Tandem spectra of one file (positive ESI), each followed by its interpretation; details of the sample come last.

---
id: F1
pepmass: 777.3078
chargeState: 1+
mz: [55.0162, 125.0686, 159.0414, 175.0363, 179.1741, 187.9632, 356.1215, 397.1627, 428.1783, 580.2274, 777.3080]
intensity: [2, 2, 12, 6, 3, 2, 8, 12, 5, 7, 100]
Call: Ion C40H50NaO14+, likely [M+Na]+ of C40H50O14; structure open. Retention 5.1 min.
Possible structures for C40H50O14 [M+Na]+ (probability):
0.45 COc1cc(C(O)C(CO)Oc2ccc(CC(CO)C(CO)Cc3ccc(OC(CO)C(O)c4ccc(O)c(OC)c4)c(OC)c3)cc2OC)ccc1O
0.03 COc1cc(C(O)C(CO)Oc2c(OC)cc(C(C)C(C)c3cc(OC)c(OC(CO)C(O)c4ccc(O)c(OC)c4)c(OC)c3)cc2OC)ccc1O (in silico)
0.52 none of these
Peaks:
55.0162 = CH4NaO+
159.0414 = C8H8NaO2+
175.0363 = C8H8NaO3+
580.2274 = C30H37NaO10+•
777.3080 = C40H50NaO14+ precursor

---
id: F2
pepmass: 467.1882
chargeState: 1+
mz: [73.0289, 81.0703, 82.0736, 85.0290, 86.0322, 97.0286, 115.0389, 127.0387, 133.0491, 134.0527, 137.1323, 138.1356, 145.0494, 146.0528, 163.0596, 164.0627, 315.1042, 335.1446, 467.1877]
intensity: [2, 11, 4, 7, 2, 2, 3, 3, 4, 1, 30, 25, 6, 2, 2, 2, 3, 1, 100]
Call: Ion C21H32NaO10+, likely [M+Na]+ of C21H32O10; structure open. This scan alone may not settle the call. Retention 5.1 min.
Peaks:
73.0289 = C3H5O2+
81.0703 = C6H9+
85.0290 = C4H5O2+
97.0286 = C5H5O2+
115.0389 = C5H7O3+
127.0387 = C6H7O3+
133.0491 = C5H9O4+
137.1323 = C10H17+
145.0494 = C6H9O4+
163.0596 = C6H11O5+
315.1042 = C12H20NaO8+
467.1877 = C21H32NaO10+ precursor

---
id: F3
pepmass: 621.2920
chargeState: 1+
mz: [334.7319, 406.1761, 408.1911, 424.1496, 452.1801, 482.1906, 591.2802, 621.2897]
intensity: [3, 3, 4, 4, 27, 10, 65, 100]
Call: Ion C32H45O12+, likely [M+H]+ of C32H44O12; structure open. Likely class: Steroids and steroid derivatives. This scan alone may not settle the call. Retention 5.2 min.
Possible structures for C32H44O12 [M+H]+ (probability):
0.07 Lanceotoxin A, CC(=O)OC12CCC3C(CCC4(C)C(c5ccc(=O)oc5)CCC34O)C1(C=O)CCC(OC(=O)C(O)C(O)C(O)C(C)O)C2
0.04 CC(=O)OC1C(O)C(CO)OC(OC2CCC3(C=O)C4CCC5(C)C(c6ccc(=O)oc6)CCC5(O)C4CCC3(O)C2)C1O (in silico)
0.89 none of these
Peaks:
591.2802 = C31H43O11+ loss of CH2O
621.2897 = C32H45O12+ precursor

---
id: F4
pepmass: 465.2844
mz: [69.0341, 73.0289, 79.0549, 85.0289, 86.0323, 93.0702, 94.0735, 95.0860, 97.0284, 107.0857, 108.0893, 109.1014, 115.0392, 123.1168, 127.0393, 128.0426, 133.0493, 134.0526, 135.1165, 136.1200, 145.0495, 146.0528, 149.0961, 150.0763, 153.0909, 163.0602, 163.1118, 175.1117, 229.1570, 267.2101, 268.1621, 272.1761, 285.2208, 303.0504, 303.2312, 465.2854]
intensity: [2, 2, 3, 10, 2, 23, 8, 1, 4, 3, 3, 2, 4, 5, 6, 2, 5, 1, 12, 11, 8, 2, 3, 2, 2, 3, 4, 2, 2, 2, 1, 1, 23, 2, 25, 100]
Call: Ion formula probably C26H41O7+. Retention 5.2 min.
Peaks:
69.0341 = C4H5O+
73.0289 = C3H5O2+
79.0549 = C6H7+
85.0289 = C4H5O2+
93.0702 = C7H9+
95.0860 = C7H11+
97.0284 = C5H5O2+
107.0857 = C8H11+
109.1014 = C8H13+
115.0392 = C5H7O3+
123.1168 = C9H15+
127.0393 = C6H7O3+
133.0493 = C5H9O4+
135.1165 = C10H15+
145.0495 = C6H9O4+
149.0961 = C10H13O+
153.0909 = C9H13O2+
163.0602 = C6H11O5+
163.1118 = C11H15O+
175.1117 = C12H15O+
267.2101 = C20H27+
285.2208 = C20H29O+
303.2312 = C20H31O2+
465.2854 = C26H41O7+ precursor

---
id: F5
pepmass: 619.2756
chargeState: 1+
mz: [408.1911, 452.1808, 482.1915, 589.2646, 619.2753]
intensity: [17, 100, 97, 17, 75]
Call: Ion C33H39N4O8+, likely [M+H]+ of C33H38N4O8; structure open. Retention 5.2 min.
Peaks:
408.1911 = C23H26N3O4+
452.1808 = C24H26N3O6+
482.1915 = C25H28N3O7+
589.2646 = C32H37N4O7+ loss of CH2O
619.2753 = C33H39N4O8+ precursor

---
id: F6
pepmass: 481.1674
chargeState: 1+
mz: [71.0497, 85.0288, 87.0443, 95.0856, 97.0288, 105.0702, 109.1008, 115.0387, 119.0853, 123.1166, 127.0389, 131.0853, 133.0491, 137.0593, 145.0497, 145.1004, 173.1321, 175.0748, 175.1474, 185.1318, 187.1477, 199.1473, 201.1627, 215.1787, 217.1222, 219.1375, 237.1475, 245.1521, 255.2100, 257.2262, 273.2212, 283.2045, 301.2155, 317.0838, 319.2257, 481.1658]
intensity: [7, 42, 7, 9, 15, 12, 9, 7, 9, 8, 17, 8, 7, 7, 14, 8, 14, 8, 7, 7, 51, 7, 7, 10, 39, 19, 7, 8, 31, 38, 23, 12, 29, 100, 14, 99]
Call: Ion formula probably C21H30NaO11+. This ion alone may not settle the call. Retention 5.2 min.
Peaks:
71.0497 = C4H7O+
85.0288 = C4H5O2+
87.0443 = C4H7O2+
95.0856 = C7H11+
97.0288 = C5H5O2+
105.0702 = C8H9+
109.1008 = C8H13+
115.0387 = C5H7O3+
119.0853 = C9H11+
123.1166 = C9H15+
127.0389 = C6H7O3+
131.0853 = C10H11+
133.0491 = C5H9O4+
137.0593 = C8H9O2+
145.0497 = C6H9O4+
145.1004 = C11H13+
173.1321 = C13H17+
175.0748 = C11H11O2+
175.1474 = C13H19+
185.1318 = C14H17+
187.1477 = C14H19+
199.1473 = C15H19+
215.1787 = C16H23+
217.1222 = C14H17O2+
219.1375 = C14H19O2+
237.1475 = C14H21O3+
245.1521 = C14H22NaO2+
317.0838 = C11H18NaO9+
481.1658 = C21H30NaO11+ precursor

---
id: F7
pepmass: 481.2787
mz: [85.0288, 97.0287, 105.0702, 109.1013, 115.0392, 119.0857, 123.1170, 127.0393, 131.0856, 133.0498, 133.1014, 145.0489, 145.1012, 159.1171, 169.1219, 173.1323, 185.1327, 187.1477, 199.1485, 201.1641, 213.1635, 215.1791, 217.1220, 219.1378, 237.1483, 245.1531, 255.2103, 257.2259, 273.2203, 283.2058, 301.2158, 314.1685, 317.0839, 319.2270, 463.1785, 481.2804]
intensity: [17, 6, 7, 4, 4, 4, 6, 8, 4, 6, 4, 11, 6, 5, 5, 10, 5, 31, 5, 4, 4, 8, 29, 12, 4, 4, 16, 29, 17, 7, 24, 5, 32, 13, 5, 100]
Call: Ion formula probably C26H41O8+. Retention 5.2 min.
Peaks:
85.0288 = C4H5O2+
97.0287 = C5H5O2+
105.0702 = C8H9+
109.1013 = C8H13+
115.0392 = C5H7O3+
119.0857 = C9H11+
123.1170 = C9H15+
127.0393 = C6H7O3+
131.0856 = C10H11+
133.0498 = C5H9O4+
133.1014 = C10H13+
145.0489 = C6H9O4+
145.1012 = C11H13+
159.1171 = C12H15+
169.1219 = C10H17O2+
173.1323 = C13H17+
185.1327 = C14H17+
187.1477 = C14H19+
199.1485 = C15H19+
201.1641 = C15H21+
213.1635 = C16H21+
215.1791 = C16H23+
217.1220 = C14H17O2+
219.1378 = C14H19O2+
237.1483 = C14H21O3+
245.1531 = C16H21O2+
255.2103 = C19H27+
257.2259 = C19H29+
273.2203 = C19H29O+
283.2058 = C20H27O+
301.2158 = C20H29O2+
319.2270 = C20H31O3+
481.2804 = C26H41O8+ precursor

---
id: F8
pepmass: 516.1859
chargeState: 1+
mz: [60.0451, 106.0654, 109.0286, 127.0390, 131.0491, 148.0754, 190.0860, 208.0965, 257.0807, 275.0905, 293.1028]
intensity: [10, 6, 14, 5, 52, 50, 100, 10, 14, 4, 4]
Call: Tentative formulas, best first: C26H30NO10+, score 0.70. If C26H30NO10+: fragment formulas: 293.1028 C15H17O6+, 275.0905 C15H15O5+, 257.0807 C15H13O4+, 208.0965 C11H14NO3+, 190.0860 C11H12NO2+, 131.0491 C9H7O+, 127.0390 C6H7O3+, 109.0286 C6H5O2+. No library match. Retention 5.2 min.

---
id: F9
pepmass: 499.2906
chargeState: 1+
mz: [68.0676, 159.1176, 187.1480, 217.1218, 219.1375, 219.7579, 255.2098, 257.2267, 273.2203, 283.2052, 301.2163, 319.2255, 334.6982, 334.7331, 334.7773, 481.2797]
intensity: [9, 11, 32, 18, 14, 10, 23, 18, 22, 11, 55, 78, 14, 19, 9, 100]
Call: Ion formula probably C26H43O9+. Retention 5.2 min.
Peaks:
159.1176 = C12H15+
187.1480 = C14H19+
217.1218 = C14H17O2+
219.1375 = C14H19O2+
255.2098 = C19H27+
257.2267 = C19H29+
273.2203 = C19H29O+
301.2163 = C20H29O2+
319.2255 = C20H31O3+
481.2797 = C26H41O8+ loss of H2O

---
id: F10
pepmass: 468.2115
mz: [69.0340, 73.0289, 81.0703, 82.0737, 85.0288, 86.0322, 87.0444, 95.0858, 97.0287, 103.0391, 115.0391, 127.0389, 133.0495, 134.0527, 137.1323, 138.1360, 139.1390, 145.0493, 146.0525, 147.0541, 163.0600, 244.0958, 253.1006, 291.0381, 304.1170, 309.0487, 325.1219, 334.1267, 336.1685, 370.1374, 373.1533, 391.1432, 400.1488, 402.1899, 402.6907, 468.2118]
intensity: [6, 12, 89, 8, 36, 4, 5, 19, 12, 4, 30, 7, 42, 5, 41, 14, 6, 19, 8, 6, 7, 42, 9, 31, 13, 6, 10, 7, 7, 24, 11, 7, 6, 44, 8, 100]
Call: Fragments with one fitting formula: 137.1323 C10H17+, 115.0391 C5H7O3+, 97.0287 C5H5O2+, 95.0858 C7H11+, 87.0444 C4H7O2+, 85.0288 C4H5O2+, 81.0703 C6H9+, 73.0289 C3H5O2+, 69.0340 C4H5O+. No confident formula. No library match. Retention 5.3 min.

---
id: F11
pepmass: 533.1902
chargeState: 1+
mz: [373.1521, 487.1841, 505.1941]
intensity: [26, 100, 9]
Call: Losses from the precursor: CH2O2 to 487.1841. Tentative formulas, best first: C23H34ClN2O10+, score 0.08. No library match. Retention 5.3 min.

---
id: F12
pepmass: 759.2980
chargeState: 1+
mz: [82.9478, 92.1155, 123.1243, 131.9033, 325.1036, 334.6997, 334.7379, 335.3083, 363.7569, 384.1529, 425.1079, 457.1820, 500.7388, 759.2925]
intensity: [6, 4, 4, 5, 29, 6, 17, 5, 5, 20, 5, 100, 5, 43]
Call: Ion formula probably C35H49O18+. The selected precursor is its M+2 isotope peak. Retention 5.4 min.

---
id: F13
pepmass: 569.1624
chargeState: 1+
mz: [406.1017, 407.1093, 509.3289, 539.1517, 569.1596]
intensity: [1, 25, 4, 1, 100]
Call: Ion formula probably C27H30NaO12+. Retention 5.5 min.
Peaks:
407.1093 = C21H20NaO7+
539.1517 = C26H28NaO11+ loss of CH2O
569.1596 = C27H30NaO12+ precursor

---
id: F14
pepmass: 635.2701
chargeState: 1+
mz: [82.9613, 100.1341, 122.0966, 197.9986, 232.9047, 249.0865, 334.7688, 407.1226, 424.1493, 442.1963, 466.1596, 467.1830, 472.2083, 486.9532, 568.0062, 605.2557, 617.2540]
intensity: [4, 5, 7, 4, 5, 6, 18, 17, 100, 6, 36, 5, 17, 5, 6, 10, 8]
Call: Ion C30H44NaO13+, likely [M+Na]+ of C30H44O13; structure open. This scan alone may not settle the call. Retention 5.5 min.
Peaks:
472.2083 = C24H33NaO8+•
605.2557 = C29H42NaO12+ loss of CH2O
617.2540 = C30H42NaO12+ loss of H2O

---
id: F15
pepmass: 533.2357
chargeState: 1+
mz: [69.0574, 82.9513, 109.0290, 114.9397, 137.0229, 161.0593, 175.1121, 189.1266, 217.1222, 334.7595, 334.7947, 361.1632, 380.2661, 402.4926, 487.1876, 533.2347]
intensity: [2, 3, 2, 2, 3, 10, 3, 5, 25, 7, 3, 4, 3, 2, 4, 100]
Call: Ion formula probably C26H38NaO10+. This ion alone may not settle the call. Retention 5.5 min.
Peaks:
109.0290 = C6H5O2+
137.0229 = C7H5O3+
161.0593 = C10H9O2+
175.1121 = C12H15O+
189.1266 = C13H17O+
217.1222 = C14H17O2+
533.2347 = C26H38NaO10+ precursor

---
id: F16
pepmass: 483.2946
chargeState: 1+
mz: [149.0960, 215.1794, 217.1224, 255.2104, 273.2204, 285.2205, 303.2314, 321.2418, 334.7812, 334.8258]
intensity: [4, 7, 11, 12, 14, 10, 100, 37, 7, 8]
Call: Losses from the precursor: C6H10O5 to 321.2418, C6H12O6 to 303.2314. Tentative formulas, best first: C26H43O8+, score 0.81. If C26H43O8+: assigned ions: 321.2418 C20H33O3+, 303.2314 C20H31O2+, 285.2205 C20H29O+, 273.2204 C19H29O+, 255.2104 C19H27+, 217.1224 C14H17O2+, 215.1794 C16H23+, 149.0960 C10H13O+. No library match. Retention 5.6 min.

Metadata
Organism or sample type: Thuja occidentalis
MS platform: Orbitrap Fusion
Setting: botanical garden, adult live plants
Material: flower
Project: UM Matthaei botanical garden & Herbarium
Tags: Plant peptides
Accession: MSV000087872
